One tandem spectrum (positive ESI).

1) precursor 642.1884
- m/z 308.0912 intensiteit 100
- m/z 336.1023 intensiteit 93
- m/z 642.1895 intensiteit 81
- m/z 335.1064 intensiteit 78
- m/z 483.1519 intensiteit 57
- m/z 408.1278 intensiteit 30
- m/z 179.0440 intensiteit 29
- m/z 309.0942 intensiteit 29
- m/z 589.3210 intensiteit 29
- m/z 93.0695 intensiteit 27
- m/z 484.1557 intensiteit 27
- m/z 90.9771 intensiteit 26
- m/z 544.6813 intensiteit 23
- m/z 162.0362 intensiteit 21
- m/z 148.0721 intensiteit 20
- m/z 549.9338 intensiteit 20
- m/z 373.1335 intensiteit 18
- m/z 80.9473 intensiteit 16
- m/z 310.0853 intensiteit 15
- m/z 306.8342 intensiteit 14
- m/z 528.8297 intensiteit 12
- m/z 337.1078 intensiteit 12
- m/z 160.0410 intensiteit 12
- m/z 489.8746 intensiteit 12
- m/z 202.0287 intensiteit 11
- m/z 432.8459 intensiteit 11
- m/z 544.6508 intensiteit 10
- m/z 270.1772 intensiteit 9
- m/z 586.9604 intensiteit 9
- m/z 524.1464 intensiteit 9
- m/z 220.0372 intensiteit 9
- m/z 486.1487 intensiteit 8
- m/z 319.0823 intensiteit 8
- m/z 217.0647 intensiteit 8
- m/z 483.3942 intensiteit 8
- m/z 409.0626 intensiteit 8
Fragments with one fitting formula: 93.0695 C7H9+. RT 719 s.

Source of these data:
Species: Homo sapiens
Instrument: 6540 Q-TOF LC/MS
Preparation in this study: Intracellular metabolites extracted with cold acetonitrile/water and methanol:ACN:water; HSS T3 C18 reversed-phase UPLC, Agilent 6540 Q-TOF, positive mode, data-dependent MS/MS.
Run details: material: MAIT cells (CD161+ TCR Va7.2+), intracellular extract; treatment: unstimulated control; time: 16 h
Dataset: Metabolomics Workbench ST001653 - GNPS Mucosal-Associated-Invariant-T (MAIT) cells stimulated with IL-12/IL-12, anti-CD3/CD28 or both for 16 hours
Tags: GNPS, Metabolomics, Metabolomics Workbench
